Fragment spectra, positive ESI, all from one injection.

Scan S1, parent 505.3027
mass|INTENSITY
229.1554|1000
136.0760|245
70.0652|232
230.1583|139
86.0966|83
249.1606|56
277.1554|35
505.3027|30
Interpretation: Tentatively CCC(C)C(NC(=O)C1CCCN1C(=O)C(NC(=O)C(N)Cc1ccc(O)cc1)C(C)CC)C(=O)O or a related isomer (C26H40N4O6, [M+H]+). RT = 4.4 min.
Peak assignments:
505.3027 = precursor
229.1554 = C11H21N2O3+
136.0760 = C8H10NO+
86.0966 = C5H12N+
70.0652 = C4H8N+

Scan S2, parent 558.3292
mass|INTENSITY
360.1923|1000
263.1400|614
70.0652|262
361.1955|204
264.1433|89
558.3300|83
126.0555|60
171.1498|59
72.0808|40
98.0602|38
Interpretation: Likely CC(C)C(N)C(=O)NC(C(=O)N1CCCC1C(=O)N1CCCC1C(=O)NC(Cc1ccccc1)C(=O)O)C(C)C or a close isomer (C29H43N5O6, [M+H]+). Likely class: Polypeptides. RT = 4.4 min.
Structure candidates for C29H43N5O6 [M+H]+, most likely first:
CC(C)C(N)C(=O)NC(C(=O)N1CCCC1C(=O)N1CCCC1C(=O)NC(Cc1ccccc1)C(=O)O)C(C)C 79%
other 21%
Peak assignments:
558.3300 = precursor
360.1923 = C19H26N3O4+
171.1498 = C9H19N2O+
126.0555 = C6H8NO2+
70.0652 = C4H8N+

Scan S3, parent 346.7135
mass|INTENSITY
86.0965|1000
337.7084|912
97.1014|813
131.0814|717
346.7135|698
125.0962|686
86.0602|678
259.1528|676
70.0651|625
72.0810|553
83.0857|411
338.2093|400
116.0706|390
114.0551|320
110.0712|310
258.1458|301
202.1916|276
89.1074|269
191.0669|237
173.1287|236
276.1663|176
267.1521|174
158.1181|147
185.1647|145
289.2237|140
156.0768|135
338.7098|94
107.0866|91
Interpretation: By mass alone: 131.0814 C5H11N2O2+, 125.0962 C8H13O+, 116.0706 C5H10NO2+, 114.0551 C5H8NO2+, 110.0712 C5H8N3+, 97.1014 C7H13+, 89.1074 C4H13N2+, 86.0965 C5H12N+, 86.0602 C4H8NO+, 83.0857 C6H11+, 72.0810 C4H10N+, 70.0651 C4H8N+. RT = 4.4 min

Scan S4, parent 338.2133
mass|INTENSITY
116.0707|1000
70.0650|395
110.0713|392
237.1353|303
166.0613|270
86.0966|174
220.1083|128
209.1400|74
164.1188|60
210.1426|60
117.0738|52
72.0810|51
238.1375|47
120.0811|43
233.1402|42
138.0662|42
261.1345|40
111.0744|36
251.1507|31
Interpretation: By mass alone: 116.0707 C5H10NO2+, 110.0713 C5H8N3+, 86.0966 C5H12N+, 72.0810 C4H10N+, 70.0650 C4H8N+. RT = 4.5 min

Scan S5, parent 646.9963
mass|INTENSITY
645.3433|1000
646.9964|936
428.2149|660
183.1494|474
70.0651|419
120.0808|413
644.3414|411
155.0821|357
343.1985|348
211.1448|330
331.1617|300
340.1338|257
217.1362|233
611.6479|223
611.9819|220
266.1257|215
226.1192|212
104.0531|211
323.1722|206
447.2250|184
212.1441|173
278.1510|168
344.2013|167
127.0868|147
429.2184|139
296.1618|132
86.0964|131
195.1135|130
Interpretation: By mass alone: 127.0868 C6H11N2O+, 120.0808 C8H10N+, 86.0964 C5H12N+, 70.0651 C4H8N+. RT = 4.5 min

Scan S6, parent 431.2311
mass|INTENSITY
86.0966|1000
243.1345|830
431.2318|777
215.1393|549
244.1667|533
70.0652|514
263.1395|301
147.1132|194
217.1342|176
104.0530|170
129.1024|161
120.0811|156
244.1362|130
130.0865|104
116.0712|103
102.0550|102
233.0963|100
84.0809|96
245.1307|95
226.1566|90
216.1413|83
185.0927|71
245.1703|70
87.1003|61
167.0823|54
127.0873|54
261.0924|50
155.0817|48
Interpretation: Formula candidates: C25H32N2NaO3+ (score 0.10, explains 86%). By mass alone: 147.1132 C6H15N2O2+, 130.0865 C6H12NO2+, 129.1024 C6H13N2O+, 120.0811 C8H10N+, 102.0550 C4H8NO2+, 86.0966 C5H12N+, 84.0809 C5H10N+, 70.0652 C4H8N+. RT = 4.5 min

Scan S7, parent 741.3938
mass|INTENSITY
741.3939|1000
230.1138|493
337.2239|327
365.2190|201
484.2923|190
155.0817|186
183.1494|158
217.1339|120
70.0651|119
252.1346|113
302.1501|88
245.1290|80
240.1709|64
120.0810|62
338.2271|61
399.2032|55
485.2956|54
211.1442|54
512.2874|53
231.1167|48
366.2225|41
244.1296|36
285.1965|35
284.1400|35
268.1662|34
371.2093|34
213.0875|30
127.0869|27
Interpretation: Likely formula C36H52N8O9 ([M+H]+, ion C36H53N8O9+). RT = 4.5 min.
Structure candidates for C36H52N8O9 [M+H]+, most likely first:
CCC(C)C(NC(=O)C1CCCN1C(=O)CNC(=O)C1CCCN1C(=O)C(N)Cc1ccccc1)C(=O)N1CCCC1C(=O)NC(CC(N)=O)C(=O)O 47%
other 53%
Peak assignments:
741.3939 = precursor
484.2923 = C26H38N5O4+
337.2239 = C17H29N4O3+
302.1501 = C16H20N3O3+
285.1965 = C18H25N2O+
268.1662 = C13H22N3O3+
252.1346 = C12H18N3O3+
245.1290 = C14H17N2O2+
240.1709 = C12H22N3O2+
217.1339 = C13H17N2O+
211.1442 = C11H19N2O2+
155.0817 = C7H11N2O2+
127.0869 = C6H11N2O+
120.0810 = C8H10N+
70.0651 = C4H8N+

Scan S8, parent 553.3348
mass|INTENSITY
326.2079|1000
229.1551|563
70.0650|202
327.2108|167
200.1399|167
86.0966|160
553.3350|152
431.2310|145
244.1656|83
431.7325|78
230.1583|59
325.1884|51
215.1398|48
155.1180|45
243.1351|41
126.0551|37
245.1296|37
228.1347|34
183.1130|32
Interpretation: Tentatively CCC(C)C(NC(=O)C(N)CC(N)=O)C(=O)N1CCCC1C(=O)N1CCCC1C(=O)NC(CC(C)C)C(=O)O or a related isomer (C26H44N6O7, [M+H]+). Likely class: Polypeptides. RT = 4.5 min.
Structure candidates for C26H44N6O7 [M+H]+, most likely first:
CCC(C)C(NC(=O)C(N)CC(N)=O)C(=O)N1CCCC1C(=O)N1CCCC1C(=O)NC(CC(C)C)C(=O)O 30%
CCC(C)C(NC(=O)C1CCCN1C(=O)C1CCCN1C(=O)C(NC(=O)C(N)CC(N)=O)C(C)CC)C(=O)O (in silico) 10%
other 60%
Peak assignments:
553.3350 = precursor
326.2079 = C16H28N3O4+
244.1656 = C11H22N3O3+
243.1351 = C12H15N6+
229.1551 = C11H21N2O3+
200.1399 = C9H18N3O2+
155.1180 = C8H15N2O+
86.0966 = C5H12N+
70.0650 = C4H8N+

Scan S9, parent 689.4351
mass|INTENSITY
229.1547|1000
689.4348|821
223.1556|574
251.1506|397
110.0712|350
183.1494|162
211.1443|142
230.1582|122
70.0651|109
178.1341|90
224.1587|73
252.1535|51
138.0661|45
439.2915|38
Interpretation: Tentatively CC(C)CC(NC(=O)C1CCCN1C(=O)C(CC(C)C)NC(=O)C1CCCN1C(=O)C(CC(C)C)NC(=O)C(N)Cc1cnc[nH]1)C(=O)O or a related isomer (C34H56N8O7, [M+H]+). RT = 4.6 min.
Structure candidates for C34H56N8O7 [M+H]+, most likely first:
CC(C)CC(NC(=O)C1CCCN1C(=O)C(CC(C)C)NC(=O)C1CCCN1C(=O)C(CC(C)C)NC(=O)C(N)Cc1cnc[nH]1)C(=O)O 31%
CC(C)CC(N)C(=O)NC(Cc1cnc[nH]1)C(=O)NC(CC(C)C)C(=O)N1CCCC1C(=O)NC(CC(C)C)C(=O)N1CCCC1C(=O)O 4%
other 65%
Peak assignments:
689.4348 = precursor
251.1506 = C12H19N4O2+
229.1547 = C11H21N2O3+
223.1556 = C11H19N4O+
211.1443 = C11H19N2O2+
178.1341 = C10H16N3+
138.0661 = C6H8N3O+
110.0712 = C5H8N3+
70.0651 = C4H8N+

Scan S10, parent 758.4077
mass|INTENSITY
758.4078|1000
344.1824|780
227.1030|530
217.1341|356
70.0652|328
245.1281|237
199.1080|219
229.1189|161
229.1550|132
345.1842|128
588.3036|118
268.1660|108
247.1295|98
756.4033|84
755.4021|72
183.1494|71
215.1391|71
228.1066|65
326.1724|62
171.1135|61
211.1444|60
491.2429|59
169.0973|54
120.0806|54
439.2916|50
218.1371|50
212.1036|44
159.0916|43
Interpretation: Likely formula C37H55N7O10 ([M+H]+, ion C37H56N7O10+). RT = 4.6 min.
Peak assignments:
758.4078 = precursor
491.2429 = C30H35O6+
439.2916 = C22H39N4O5+
326.1724 = C16H20N7O+
268.1660 = C13H22N3O3+
245.1281 = C14H17N2O2+
229.1550 = C11H21N2O3+
217.1341 = C13H17N2O+
215.1391 = C10H19N2O3+
212.1036 = C9H14N3O3+
211.1444 = C11H19N2O2+
199.1080 = C9H15N2O3+
171.1135 = C8H15N2O2+
169.0973 = C8H13N2O2+
159.0916 = C10H11N2+
120.0806 = C8H10N+
70.0652 = C4H8N+

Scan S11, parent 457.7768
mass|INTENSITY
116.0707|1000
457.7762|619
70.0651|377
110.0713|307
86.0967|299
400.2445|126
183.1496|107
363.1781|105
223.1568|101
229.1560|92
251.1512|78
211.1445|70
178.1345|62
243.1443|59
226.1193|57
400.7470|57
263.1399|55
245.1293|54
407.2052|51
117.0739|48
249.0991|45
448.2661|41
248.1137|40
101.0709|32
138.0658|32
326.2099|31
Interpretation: By mass alone: 116.0707 C5H10NO2+, 110.0713 C5H8N3+, 86.0967 C5H12N+, 70.0651 C4H8N+. RT = 4.6 min

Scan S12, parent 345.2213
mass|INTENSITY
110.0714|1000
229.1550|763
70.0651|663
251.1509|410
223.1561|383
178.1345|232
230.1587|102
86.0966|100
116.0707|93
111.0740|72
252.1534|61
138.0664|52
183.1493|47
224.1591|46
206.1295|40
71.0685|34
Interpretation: By mass alone: 138.0664 C6H8N3O+, 116.0707 C5H10NO2+, 110.0714 C5H8N3+, 86.0966 C5H12N+, 70.0651 C4H8N+. RT = 4.6 min

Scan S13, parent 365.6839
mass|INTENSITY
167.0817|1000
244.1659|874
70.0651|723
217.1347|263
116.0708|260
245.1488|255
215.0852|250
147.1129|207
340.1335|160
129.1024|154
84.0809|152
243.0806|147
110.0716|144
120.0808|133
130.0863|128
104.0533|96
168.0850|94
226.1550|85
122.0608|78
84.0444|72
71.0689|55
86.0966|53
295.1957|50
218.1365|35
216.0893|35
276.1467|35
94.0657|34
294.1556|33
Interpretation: By mass alone: 147.1129 C6H15N2O2+, 130.0863 C6H12NO2+, 129.1024 C6H13N2O+, 120.0808 C8H10N+, 116.0708 C5H10NO2+, 86.0966 C5H12N+, 84.0809 C5H10N+, 84.0444 C4H6NO+, 70.0651 C4H8N+. RT = 4.6 min

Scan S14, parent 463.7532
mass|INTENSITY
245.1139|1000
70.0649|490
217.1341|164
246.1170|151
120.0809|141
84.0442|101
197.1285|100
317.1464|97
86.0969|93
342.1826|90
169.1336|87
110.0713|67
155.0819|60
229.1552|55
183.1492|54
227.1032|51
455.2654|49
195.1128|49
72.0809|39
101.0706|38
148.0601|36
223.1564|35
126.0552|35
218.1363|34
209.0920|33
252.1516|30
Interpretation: By mass alone: 169.1336 C9H17N2O+, 155.0819 C7H11N2O2+, 120.0809 C8H10N+, 110.0713 C5H8N3+, 86.0969 C5H12N+, 84.0442 C4H6NO+, 70.0649 C4H8N+. RT = 4.7 min

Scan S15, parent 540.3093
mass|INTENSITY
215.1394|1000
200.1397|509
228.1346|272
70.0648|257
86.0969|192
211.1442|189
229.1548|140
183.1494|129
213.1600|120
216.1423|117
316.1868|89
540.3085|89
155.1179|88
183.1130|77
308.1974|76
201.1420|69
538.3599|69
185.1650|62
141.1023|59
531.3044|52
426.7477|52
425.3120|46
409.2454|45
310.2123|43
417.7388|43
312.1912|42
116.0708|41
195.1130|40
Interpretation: By mass alone: 155.1179 C8H15N2O+, 141.1023 C7H13N2O+, 86.0969 C5H12N+, 70.0648 C4H8N+. RT = 4.7 min

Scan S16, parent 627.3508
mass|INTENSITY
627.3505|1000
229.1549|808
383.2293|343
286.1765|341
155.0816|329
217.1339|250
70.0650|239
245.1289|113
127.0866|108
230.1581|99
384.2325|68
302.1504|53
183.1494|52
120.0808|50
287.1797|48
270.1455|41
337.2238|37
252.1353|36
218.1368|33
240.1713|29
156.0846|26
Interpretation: Likely Isoleucine, L-prolyl-phenylalanyl-prolylglycyl-prolyl-, CCC(C)C(NC(=O)C1CCCN1C(=O)CNC(=O)C1CCCN1C(=O)C(Cc1ccccc1)NC(=O)C1CCCN1)C(=O)O or a close isomer (C32H46N6O7, [M+H]+). Likely class: Polypeptides. RT = 4.7 min.
Structure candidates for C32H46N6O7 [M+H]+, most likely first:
Isoleucine, L-prolyl-phenylalanyl-prolylglycyl-prolyl-, CCC(C)C(NC(=O)C1CCCN1C(=O)CNC(=O)C1CCCN1C(=O)C(Cc1ccccc1)NC(=O)C1CCCN1)C(=O)O 71%
CC(C)CC(NC(=O)C1CCCN1C(=O)CNC(=O)C1CCCN1C(=O)C(Cc1ccccc1)NC(=O)C1CCCN1)C(=O)O (in silico) 3%
other 26%
Peak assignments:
627.3505 = precursor
383.2293 = C18H31N4O5+
337.2238 = C17H29N4O3+
302.1504 = C16H20N3O3+
286.1765 = C13H24N3O4+
245.1289 = C14H17N2O2+
229.1549 = C11H21N2O3+
217.1339 = C13H17N2O+
155.0816 = C7H11N2O2+
127.0866 = C6H11N2O+
120.0808 = C8H10N+
70.0650 = C4H8N+

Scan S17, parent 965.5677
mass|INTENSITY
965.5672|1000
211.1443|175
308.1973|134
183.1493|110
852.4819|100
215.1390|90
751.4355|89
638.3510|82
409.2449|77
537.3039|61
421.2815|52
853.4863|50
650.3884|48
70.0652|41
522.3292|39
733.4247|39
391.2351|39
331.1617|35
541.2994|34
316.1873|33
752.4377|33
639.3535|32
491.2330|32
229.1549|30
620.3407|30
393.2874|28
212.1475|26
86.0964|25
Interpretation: Tentatively CCC(C)C(N)C(=O)N1CCCC1C(=O)N1CCCC1C(=O)NC(CC(C)C)C(=O)NC(C(=O)NC(CCC(N)=O)C(=O)NC(C(=O)N1CCCC1C(=O)NC(C(=O)O)C(C)C)C(C)O)C(C)O or a related isomer (C45H76N10O13, [M+H]+). Likely class: Polypeptides. RT = 4.7 min.
Structure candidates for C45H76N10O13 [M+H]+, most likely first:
CCC(C)C(N)C(=O)N1CCCC1C(=O)N1CCCC1C(=O)NC(CC(C)C)C(=O)NC(C(=O)NC(CCC(N)=O)C(=O)NC(C(=O)N1CCCC1C(=O)NC(C(=O)O)C(C)C)C(C)O)C(C)O 52%
other 48%
Peak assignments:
965.5672 = precursor
853.4863 = C39H67N9O12+•
852.4819 = C39H66N9O12+
308.1973 = C16H26N3O3+
229.1549 = C11H21N2O3+
215.1390 = C10H19N2O3+
211.1443 = C11H19N2O2+
86.0964 = C5H12N+
70.0652 = C4H8N+

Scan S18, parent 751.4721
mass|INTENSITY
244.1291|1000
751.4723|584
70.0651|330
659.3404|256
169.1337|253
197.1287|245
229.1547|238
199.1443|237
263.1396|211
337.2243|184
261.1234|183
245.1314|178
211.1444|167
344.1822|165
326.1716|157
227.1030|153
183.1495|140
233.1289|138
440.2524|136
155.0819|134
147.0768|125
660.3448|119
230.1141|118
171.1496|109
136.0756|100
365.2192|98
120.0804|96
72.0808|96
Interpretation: Likely formula C36H62N8O9 ([M+H]+, ion C36H63N8O9+). Likely class: Carboxylic acids and derivatives. This scan alone may not settle the call. RT = 4.7 min.
Peak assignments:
751.4723 = precursor
263.1396 = C14H19N2O3+
261.1234 = C14H17N2O3+
244.1291 = C10H18N3O4+
233.1289 = C13H17N2O2+
229.1547 = C11H21N2O3+
211.1444 = C11H19N2O2+
199.1443 = C10H19N2O2+
197.1287 = C10H17N2O2+
171.1496 = C9H19N2O+
169.1337 = C9H17N2O+
155.0819 = C7H11N2O2+
147.0768 = C5H11N2O3+
136.0756 = C8H10NO+
120.0804 = C8H10N+
72.0808 = C4H10N+
70.0651 = C4H8N+

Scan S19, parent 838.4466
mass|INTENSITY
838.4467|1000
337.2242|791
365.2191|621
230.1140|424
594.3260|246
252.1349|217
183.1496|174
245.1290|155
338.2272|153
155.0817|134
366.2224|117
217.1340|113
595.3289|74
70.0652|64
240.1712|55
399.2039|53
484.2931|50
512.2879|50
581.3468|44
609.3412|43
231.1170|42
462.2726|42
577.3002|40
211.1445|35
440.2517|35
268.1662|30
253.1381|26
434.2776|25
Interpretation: Tentatively CCC(C)C(NC(=O)C1CCCN1C(=O)CNC(=O)C1CCCN1C(=O)C(Cc1ccccc1)NC(=O)C1CCCN1)C(=O)N1CCCC1C(=O)NC(CC(N)=O)C(=O)O or a related isomer (C41H59N9O10, [M+H]+). Likely class: Peptidomimetics. RT = 4.7 min.
Structure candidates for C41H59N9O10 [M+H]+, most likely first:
CCC(C)C(NC(=O)C1CCCN1C(=O)CNC(=O)C1CCCN1C(=O)C(Cc1ccccc1)NC(=O)C1CCCN1)C(=O)N1CCCC1C(=O)NC(CC(N)=O)C(=O)O 51%
CC(C)CC(NC(=O)C1CCCN1C(=O)CNC(=O)C1CCCN1C(=O)C(Cc1ccccc1)NC(=O)C1CCCN1)C(=O)N1CCCC1C(=O)NC(CC(N)=O)C(=O)O (in silico) 5%
other 44%
Peak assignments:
838.4467 = precursor
462.2726 = C24H32N9O+
399.2039 = C22H23N8+
252.1349 = C12H18N3O3+
245.1290 = C14H17N2O2+
240.1712 = C12H22N3O2+
217.1340 = C13H17N2O+
211.1445 = C11H19N2O2+
155.0817 = C7H11N2O2+
70.0652 = C4H8N+

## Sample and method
Sample origin: Burkholderia
Instrument: impact
This injection: strain: Burkholderia cenocepacia K56-2; extract: solid-phase extraction; genotype: hmgA variant; medium: LB
Dataset: Burkholderia trimethoprim LB
